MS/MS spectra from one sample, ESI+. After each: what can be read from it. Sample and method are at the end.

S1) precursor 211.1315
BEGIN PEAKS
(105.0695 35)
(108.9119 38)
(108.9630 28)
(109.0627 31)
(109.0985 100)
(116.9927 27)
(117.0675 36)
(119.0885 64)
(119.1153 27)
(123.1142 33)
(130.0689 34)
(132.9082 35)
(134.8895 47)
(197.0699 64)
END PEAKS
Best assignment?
Low-mass fragments fit 105.0695 C8H9+. Formula: undetermined. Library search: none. tR 1215 s.

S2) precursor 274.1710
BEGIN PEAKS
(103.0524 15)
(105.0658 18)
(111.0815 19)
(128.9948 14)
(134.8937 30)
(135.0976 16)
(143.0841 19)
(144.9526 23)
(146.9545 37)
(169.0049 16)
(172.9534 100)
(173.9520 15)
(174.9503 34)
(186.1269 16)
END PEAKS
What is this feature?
Formula: undetermined. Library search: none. tR 1220 s.

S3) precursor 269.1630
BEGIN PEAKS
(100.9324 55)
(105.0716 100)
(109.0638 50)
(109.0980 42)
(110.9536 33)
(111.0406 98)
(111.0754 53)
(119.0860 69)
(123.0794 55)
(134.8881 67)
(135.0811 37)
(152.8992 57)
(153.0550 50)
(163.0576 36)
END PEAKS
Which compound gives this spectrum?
Low-mass fragments fit 119.0860 C9H11+. Formula: undetermined. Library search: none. tR 1205 s.

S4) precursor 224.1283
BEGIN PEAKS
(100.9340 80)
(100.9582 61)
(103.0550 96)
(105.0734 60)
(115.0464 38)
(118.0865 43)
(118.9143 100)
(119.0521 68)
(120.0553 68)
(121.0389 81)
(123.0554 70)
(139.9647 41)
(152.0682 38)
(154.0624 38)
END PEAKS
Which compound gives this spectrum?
Tentative composition C12H18NO3+. Much of the strong signal is not assigned to this ion. tR 1221 s.

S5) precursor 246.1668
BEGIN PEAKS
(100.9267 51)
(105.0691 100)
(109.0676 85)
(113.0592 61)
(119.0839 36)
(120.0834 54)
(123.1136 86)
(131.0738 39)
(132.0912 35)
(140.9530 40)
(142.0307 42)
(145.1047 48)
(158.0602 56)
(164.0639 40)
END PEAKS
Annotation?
Formula: undetermined. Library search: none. tR 1210 s.

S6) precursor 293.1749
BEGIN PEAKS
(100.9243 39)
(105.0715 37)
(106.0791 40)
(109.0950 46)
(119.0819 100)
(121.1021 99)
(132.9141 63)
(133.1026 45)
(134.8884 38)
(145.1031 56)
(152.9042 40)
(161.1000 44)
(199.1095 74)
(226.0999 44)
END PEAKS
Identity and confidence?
Tentative composition C17H25O4+. Much of the strong signal is not assigned to this ion. tR 1218 s.

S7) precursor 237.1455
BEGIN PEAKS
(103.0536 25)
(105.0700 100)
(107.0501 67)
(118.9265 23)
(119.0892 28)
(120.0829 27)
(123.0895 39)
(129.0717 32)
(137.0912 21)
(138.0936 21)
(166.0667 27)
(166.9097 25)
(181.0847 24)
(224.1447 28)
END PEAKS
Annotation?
Formula: undetermined. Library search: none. tR 1222 s.

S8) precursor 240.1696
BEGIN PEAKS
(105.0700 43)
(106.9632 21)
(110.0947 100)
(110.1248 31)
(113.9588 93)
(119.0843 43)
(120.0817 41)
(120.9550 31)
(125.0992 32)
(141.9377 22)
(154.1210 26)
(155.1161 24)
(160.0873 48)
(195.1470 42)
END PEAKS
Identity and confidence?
Precursor loses CH3NO to 195.1470. Low-mass fragments fit 105.0700 C8H9+. Formula: undetermined. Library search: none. tR 1206 s.

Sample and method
Listed for the study as a whole: rat, mouse
Mass spectrometer: 6530 QTOF/MS
Preparation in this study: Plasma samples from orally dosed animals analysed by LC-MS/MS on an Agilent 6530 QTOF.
This injection: material: plasma; time: 4 h
Title: sildenafil oral dosing in vivo data at rat, mouse
MassIVE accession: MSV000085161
